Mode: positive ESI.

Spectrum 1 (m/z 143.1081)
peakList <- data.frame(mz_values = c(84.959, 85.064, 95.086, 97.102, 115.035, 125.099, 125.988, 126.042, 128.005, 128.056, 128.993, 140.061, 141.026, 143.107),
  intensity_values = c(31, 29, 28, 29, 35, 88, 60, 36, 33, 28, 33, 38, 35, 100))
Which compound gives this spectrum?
Best ion formula, uncertain: C8H15O2+. Much of the strong signal is not assigned to this ion. RT = 2.1 min

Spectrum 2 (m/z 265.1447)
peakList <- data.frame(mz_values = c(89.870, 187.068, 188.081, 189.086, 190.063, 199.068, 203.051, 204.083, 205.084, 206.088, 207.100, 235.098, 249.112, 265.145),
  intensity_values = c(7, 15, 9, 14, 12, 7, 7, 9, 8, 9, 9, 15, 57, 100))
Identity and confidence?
Best ion formula, uncertain: C15H21O4+. This scan alone may not settle the call. RT = 2.8 min

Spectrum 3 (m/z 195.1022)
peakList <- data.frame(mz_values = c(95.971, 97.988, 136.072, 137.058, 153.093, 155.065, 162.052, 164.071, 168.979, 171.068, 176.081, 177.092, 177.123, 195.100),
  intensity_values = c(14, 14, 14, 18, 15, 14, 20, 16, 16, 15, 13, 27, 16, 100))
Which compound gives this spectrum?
Best ion formula, uncertain: C11H15O3+. Much of the strong signal is not assigned to this ion. RT = 3.5 min

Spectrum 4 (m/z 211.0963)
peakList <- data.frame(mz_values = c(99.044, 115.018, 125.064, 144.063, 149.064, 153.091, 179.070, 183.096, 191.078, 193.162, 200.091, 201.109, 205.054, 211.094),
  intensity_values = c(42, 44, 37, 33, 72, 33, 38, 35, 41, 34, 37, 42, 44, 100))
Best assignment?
Best ion formula, uncertain: C11H15O4+. This scan alone may not settle the call. Much of the strong signal is not assigned to this ion. RT = 3.5 min

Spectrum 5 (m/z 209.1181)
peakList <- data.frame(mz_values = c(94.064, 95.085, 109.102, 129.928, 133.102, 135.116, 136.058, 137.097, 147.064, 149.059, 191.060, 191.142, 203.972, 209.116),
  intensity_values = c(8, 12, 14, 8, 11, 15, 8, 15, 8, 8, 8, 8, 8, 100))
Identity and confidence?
Best ion formula, uncertain: C12H17O3+. RT = 3.6 min

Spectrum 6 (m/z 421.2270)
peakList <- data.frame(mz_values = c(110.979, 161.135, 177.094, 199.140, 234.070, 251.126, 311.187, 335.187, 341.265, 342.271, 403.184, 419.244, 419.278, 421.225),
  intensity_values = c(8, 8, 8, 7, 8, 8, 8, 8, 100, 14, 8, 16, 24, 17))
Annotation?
Tentatively Tri(butoxyethyl)phosphate, CCCCOCCOP(=O)(OCCOCCCC)OCCOCCCC or a related isomer (C18H39O7P, [M+Na]+). This scan alone may not settle the call. Estimated probability 0.66. RT = 6.0 min.
Possible structures for C18H39O7P [M+Na]+ (probability): 0.45 Tri(butoxyethyl)phosphate, CCCCOCCOP(=O)(OCCOCCCC)OCCOCCCC | 0.03 2-[2-(2-dodecoxyethoxy)ethoxy]ethyl dihydrogen phosphate, CCCCCCCCCCCCOCCOCCOCCOP(=O)(O)O | 0.52 not listed
Peak assignments: 341.265 = C18H38NaO4+

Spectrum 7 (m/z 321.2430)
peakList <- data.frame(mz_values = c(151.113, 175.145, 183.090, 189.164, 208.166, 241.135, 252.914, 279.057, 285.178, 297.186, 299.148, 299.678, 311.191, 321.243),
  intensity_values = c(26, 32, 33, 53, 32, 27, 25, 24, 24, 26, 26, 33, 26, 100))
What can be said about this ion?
Best ion formula, uncertain: C20H33O3+. Much of the strong signal is not assigned to this ion. RT = 6.4 min

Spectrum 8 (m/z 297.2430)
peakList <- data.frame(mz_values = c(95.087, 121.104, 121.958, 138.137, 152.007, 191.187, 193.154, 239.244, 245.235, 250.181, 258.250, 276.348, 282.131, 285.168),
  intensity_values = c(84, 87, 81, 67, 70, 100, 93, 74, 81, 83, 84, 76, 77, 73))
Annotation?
Best ion formula, uncertain: C18H33O3+. This scan alone may not settle the call. Much of the strong signal is not assigned to this ion. RT = 6.8 min

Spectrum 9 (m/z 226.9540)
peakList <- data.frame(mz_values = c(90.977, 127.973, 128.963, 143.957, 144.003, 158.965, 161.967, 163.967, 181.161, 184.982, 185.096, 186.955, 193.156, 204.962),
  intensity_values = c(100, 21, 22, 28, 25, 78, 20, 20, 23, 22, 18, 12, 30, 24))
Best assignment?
Reads as inorganic or metal-containing ion. This scan alone may not settle the call. Estimated probability 0.71. RT = 8.1 min

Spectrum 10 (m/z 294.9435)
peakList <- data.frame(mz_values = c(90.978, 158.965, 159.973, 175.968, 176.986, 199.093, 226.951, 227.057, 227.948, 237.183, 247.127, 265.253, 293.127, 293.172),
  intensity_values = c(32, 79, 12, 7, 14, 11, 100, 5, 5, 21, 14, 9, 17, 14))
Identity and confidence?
Reads as inorganic or metal-containing ion. Estimated probability 0.80. RT = 9.1 min

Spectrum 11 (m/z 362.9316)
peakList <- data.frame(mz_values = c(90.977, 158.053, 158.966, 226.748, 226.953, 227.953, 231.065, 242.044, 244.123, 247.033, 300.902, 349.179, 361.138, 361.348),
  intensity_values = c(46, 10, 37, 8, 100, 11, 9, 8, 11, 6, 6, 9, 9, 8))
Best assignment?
Reads as salt cluster ion (C2H9O10SNa6+). This scan alone may not settle the call. Estimated probability 0.93. RT = 9.1 min

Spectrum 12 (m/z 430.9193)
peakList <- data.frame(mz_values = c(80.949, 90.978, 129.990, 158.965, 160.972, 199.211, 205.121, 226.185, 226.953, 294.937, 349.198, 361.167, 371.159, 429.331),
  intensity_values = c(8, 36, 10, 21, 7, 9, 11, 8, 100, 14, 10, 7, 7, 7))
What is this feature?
Reads as inorganic or metal-containing ion. This scan alone may not settle the call. Estimated probability 0.62. RT = 9.5 min

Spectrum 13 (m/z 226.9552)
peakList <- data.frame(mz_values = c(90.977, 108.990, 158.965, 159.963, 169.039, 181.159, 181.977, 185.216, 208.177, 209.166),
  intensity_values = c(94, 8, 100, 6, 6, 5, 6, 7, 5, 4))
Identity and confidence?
Reads as inorganic or metal-containing ion. This scan alone may not settle the call. Estimated probability 0.75. RT = 9.6 min

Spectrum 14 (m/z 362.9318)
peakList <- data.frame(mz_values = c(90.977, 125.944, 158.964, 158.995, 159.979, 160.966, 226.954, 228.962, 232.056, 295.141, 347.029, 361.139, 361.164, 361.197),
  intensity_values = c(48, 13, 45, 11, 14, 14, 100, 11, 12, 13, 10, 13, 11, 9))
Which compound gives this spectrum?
Reads as salt cluster ion (C2H9O10SNa6+). This scan alone may not settle the call. Estimated probability 0.86. RT = 9.6 min

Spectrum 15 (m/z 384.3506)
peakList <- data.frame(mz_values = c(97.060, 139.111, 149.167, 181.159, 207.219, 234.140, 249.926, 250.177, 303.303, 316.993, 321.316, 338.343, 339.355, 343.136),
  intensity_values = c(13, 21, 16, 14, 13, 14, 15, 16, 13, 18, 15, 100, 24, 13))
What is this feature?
Best ion formula, uncertain: C23H46NO3+. RT = 9.7 min

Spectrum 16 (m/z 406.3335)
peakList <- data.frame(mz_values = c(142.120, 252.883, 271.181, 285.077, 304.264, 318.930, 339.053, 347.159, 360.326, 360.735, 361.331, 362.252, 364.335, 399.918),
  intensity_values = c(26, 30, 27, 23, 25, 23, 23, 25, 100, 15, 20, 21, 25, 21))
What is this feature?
Best ion formula, uncertain: C25H44NO3+. This scan alone may not settle the call. RT = 9.7 min

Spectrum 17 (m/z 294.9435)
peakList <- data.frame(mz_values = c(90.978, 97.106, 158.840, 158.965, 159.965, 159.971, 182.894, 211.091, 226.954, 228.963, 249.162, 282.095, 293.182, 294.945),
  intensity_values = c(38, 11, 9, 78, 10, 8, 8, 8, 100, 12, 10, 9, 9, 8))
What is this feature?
Reads as inorganic or metal-containing ion. Estimated probability 0.80. RT = 9.8 min

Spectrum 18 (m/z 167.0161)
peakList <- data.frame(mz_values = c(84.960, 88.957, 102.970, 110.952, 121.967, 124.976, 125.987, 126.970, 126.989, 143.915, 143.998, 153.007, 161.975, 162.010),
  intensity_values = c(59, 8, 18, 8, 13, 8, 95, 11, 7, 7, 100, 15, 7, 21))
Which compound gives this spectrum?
Reads as inorganic or metal-containing ion. Estimated probability 0.80. RT = 10.0 min

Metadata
Organism: Homo sapiens
Acquired on: maXis
Extract: ethanol-water (1:1)
Method: maXis Impact, ESI positive
Material: phone surface swab
Time: 4 months after first collection (Time2)
Data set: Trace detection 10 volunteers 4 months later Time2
